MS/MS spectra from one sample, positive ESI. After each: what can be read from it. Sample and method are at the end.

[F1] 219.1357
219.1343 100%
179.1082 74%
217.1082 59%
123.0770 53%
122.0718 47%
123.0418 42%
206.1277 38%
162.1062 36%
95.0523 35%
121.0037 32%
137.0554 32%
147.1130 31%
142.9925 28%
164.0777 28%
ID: Best ion formula, uncertain: C12H20NaO2+. RT 330 s.

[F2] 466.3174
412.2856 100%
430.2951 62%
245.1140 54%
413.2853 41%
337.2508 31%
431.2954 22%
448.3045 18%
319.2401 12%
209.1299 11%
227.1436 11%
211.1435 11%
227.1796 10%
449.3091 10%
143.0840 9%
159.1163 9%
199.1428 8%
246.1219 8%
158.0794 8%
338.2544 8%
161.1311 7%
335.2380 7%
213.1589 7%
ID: [M+H]+ of C26H43NO6, probably glycocholic acid, CC(CCC(=O)NCC(=O)O)C1CCC2C3C(O)CC4CC(O)CCC4(C)C3CC(O)C12C. Class: Steroids and steroid derivatives. Estimated probability 0.88. RT 330 s.
Peaks:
- 159.1163 C12H15+
- 227.1436 C16H19O+
- 227.1796 C17H23+
- 319.2401 C24H31+
- 335.2380 C24H31O+
- 337.2508 C24H33O+
- 412.2856 C26H38NO3+ (3 H2O lost)
- 430.2951 C26H40NO4+ (2 H2O lost)
- 448.3045 C26H42NO5+ (H2O lost)
Chance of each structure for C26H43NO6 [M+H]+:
- glycocholic acid, CC(CCC(=O)NCC(=O)O)C1CCC2C3C(O)CC4CC(O)CCC4(C)C3CC(O)C12C, p=0.88
- not listed, p=0.12

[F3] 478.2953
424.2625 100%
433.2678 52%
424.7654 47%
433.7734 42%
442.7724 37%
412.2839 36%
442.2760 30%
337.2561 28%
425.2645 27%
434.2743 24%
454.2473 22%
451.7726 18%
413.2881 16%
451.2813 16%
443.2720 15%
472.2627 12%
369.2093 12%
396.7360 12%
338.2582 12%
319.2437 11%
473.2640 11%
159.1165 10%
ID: Losses from the precursor: 2 H2O to 442.2760, 3 H2O to 424.2625. No confident formula. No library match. RT 338 s.

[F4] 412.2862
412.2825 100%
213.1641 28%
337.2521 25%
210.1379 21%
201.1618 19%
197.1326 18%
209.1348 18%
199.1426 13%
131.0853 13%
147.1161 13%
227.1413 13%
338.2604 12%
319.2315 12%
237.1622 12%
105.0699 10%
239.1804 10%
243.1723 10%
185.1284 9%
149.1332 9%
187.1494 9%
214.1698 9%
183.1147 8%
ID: By mass alone: 149.1332 C11H17+, 105.0699 C8H9+. No confident formula. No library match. RT 339 s.

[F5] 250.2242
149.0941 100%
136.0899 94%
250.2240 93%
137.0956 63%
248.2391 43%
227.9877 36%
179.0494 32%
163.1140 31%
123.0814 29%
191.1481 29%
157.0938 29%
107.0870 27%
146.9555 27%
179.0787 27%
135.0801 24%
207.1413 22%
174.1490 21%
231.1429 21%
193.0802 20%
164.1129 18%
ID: No confident formula. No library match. RT 349 s.

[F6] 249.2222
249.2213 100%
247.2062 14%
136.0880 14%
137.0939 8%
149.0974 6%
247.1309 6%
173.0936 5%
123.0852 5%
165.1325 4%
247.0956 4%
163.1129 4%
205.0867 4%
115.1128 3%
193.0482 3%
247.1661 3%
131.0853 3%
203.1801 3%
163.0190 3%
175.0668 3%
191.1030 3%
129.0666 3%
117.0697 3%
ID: Best ion formula, uncertain: C17H29O+. RT 353 s.

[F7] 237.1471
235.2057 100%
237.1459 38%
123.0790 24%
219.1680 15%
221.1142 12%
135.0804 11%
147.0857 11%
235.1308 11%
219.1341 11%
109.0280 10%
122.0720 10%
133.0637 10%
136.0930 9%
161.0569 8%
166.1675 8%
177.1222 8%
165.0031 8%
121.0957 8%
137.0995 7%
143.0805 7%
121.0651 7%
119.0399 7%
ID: No confident formula. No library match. RT 354 s.

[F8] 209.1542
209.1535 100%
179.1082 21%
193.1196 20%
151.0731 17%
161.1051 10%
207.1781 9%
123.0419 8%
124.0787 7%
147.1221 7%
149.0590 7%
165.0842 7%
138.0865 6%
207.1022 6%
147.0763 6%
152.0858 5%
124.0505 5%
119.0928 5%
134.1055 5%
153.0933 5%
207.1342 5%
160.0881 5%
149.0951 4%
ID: Best ion formula, uncertain: C13H21O2+. A better scan would help confirm this. RT 357 s.

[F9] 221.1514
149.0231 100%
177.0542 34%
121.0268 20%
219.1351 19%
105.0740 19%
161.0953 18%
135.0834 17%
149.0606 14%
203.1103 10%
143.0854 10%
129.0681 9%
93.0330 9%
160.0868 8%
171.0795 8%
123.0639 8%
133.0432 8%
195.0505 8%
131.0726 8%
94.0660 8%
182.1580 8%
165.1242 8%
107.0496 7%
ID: Best ion formula, uncertain: C14H21O2+. This spectrum alone may not be enough to confirm it. Some main peaks are unassigned, so the spectrum may be mixed. RT 362 s.

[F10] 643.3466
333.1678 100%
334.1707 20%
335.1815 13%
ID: Tentative formulas, best first: C36H51O10+ 0.23. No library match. RT 364 s.

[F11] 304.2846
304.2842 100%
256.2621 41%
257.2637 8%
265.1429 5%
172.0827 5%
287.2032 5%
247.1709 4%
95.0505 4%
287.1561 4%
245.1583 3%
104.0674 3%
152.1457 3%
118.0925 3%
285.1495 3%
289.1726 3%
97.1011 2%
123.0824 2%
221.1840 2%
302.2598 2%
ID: Best ion formula, uncertain: C17H38NO3+. Estimated probability 0.70. RT 398 s.
Peaks:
- 95.0505 C6H7O+
- 97.1011 C7H13+
- 256.2621 C16H34NO+ (CH4O2 lost)
- 304.2842 precursor

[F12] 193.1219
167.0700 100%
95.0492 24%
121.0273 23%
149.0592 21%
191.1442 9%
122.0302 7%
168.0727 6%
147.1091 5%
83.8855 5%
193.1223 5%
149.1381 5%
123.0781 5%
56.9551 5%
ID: C12H17O2+; most likely C12H16O2 as [M+H]+. No structure assigned. Some main peaks are unassigned, so the spectrum may be mixed. RT 399 s.

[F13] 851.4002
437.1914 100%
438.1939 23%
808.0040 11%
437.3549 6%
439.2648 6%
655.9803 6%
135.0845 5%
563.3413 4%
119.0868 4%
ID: Best ion formula, uncertain: C48H60NaO12+. Estimated probability 0.79. RT 402 s.
Peaks:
- 119.0868 C9H11+

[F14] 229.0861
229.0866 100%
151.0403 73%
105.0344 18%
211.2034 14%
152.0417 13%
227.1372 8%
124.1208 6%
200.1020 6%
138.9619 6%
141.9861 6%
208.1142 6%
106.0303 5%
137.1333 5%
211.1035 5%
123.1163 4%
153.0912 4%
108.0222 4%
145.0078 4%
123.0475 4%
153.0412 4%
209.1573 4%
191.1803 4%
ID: C14H13O3+; most likely C14H12O3 as [M+H]+. No structure assigned. Class: Benzene and substituted derivatives. Estimated probability 0.89. RT 410 s.
Peaks:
- 105.0344 C7H5O+
- 151.0403 C8H7O3+ (C6H6 lost)
- 229.0866 precursor
Chance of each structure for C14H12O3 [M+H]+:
- oxybenzone, COc1ccc(C(=O)c2ccccc2)c(O)c1, p=0.34
- not listed, p=0.66

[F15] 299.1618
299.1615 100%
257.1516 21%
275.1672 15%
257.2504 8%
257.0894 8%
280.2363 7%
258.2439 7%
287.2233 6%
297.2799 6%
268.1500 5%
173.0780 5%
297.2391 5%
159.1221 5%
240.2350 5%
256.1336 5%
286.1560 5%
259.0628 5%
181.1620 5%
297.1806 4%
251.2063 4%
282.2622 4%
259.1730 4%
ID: Best ion formula, uncertain: C17H24NaO3+. RT 446 s.

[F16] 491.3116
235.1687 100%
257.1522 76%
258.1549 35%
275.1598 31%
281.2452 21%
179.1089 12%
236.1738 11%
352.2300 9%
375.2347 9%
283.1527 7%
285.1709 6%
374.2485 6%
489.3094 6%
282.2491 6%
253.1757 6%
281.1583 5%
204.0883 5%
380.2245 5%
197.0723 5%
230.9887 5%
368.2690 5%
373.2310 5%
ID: [2M+Na]+ of C15H22O2; best candidate, uncertain: 3,5-Ditert-butyl-4-hydroxybenzaldehyde, CC(C)(C)c1cc(C=O)cc(C(C)(C)C)c1O. Another ion of the same compound would help confirm this. Estimated probability 0.57. RT 449 s.
Peaks:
- 281.2452 C16H34NaO2+

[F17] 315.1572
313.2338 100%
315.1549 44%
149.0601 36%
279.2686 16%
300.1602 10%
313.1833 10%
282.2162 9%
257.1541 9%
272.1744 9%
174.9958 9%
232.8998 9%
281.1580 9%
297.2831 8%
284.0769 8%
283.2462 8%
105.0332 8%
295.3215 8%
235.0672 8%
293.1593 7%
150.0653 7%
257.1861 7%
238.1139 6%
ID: Best ion formula, uncertain: C19H23O4+. This spectrum alone may not be enough to confirm it. RT 450 s.

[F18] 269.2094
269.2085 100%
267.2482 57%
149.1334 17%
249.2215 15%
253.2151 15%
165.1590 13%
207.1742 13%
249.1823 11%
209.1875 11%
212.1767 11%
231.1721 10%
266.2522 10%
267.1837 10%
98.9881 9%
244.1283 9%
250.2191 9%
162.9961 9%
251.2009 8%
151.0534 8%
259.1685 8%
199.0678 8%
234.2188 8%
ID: Losses from the precursor: H2O to 251.2009, C2H4O2 to 209.1875. No confident formula. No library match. RT 451 s.

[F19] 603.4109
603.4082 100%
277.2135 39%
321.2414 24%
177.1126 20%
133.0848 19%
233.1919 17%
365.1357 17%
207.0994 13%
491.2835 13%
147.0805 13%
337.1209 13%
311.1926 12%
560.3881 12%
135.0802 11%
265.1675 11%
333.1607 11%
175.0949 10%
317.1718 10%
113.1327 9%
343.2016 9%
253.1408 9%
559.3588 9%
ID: The ion is C32H59O10+. Another ion of the same compound would help confirm this. RT 457 s.

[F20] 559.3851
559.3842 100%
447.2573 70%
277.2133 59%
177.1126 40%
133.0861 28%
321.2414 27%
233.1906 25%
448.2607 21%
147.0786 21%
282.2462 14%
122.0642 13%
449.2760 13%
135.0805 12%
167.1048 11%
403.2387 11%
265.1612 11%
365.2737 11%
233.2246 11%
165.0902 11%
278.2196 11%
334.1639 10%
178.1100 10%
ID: C30H55O9+; most likely C30H54O9 as [M+H]+. No structure assigned. Estimated probability 0.89. RT 459 s.
Peaks:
- 133.0861 C6H13O3+
- 135.0805 C9H11O+
- 165.0902 C10H13O2+
- 177.1126 C8H17O4+
- 233.1906 C16H25O+
- 265.1612 C19H21O+
- 321.2414 C20H33O3+
- 447.2573 C22H39O9+
- 449.2760 C22H41O9+
- 559.3842 precursor
Chance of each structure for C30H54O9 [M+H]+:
- Anapoe-X-114, CC(C)(C)CC(C)(C)c1ccc(OCCOCCOCCOCCOCCOCCOCCOCCO)cc1, p=0.46
- not listed, p=0.54

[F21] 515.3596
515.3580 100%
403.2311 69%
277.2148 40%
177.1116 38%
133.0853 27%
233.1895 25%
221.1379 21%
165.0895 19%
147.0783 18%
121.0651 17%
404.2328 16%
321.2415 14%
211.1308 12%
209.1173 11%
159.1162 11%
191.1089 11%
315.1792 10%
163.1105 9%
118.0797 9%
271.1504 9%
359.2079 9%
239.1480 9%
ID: [M+H]+ of C28H50O8; best candidate, uncertain: CC(C)(C)CC(C)(C)c1ccc(OCCOCCOCCOCCOCCOCCOCCO)cc1. Class: Benzene and substituted derivatives. Estimated probability 0.60. RT 460 s.
Peaks:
- 121.0651 C8H9O+
- 159.1162 C12H15+
- 209.1173 C12H17O3+
- 233.1895 C16H25O+
- 239.1480 C10H23O6+
- 271.1504 C21H19+
- 277.2148 C18H29O2+
- 315.1792 C16H27O6+
- 321.2415 C20H33O3+
- 359.2079 C18H31O7+
- 403.2311 C20H35O8+
- 515.3580 precursor
Chance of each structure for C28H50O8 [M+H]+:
- CC(C)(C)CC(C)(C)c1ccc(OCCOCCOCCOCCOCCOCCOCCO)cc1, p=0.60
- not listed, p=0.40

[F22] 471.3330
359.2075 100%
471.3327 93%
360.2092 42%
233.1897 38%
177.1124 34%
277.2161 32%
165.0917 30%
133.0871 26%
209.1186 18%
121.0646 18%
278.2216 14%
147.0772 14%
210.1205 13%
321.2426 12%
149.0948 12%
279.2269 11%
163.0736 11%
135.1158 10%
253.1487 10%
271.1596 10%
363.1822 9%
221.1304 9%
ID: [M+H]+ of C26H46O7; best candidate, uncertain: CC(C)(C)CC(C)(C)c1ccc(OCCOCCOCCOCCOCCOCCO)cc1. Class: Benzene and substituted derivatives. Estimated probability 0.57. RT 461 s.
Peaks:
- 121.0646 C8H9O+
- 135.1158 C10H15+
- 165.0917 C10H13O2+
- 209.1186 C12H17O3+
- 233.1897 C16H25O+
- 277.2161 C18H29O2+
- 321.2426 C20H33O3+
- 359.2075 C18H31O7+
- 471.3327 precursor
Chance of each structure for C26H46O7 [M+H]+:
- CC(C)(C)CC(C)(C)c1ccc(OCCOCCOCCOCCOCCOCCO)cc1, p=0.57
- not listed, p=0.43

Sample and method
Organism: Tunicata
Acquired on: Bruker Maxis qTOF
Preparation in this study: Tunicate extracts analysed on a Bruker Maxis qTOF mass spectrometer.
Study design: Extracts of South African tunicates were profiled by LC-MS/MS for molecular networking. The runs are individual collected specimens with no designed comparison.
Sample metadata: method: Bruker Maxis qTOF; material: tunicate extract; setting: South Africa marine collection
Title: South African Tunicate Collection
Tags: Tunicates
Repository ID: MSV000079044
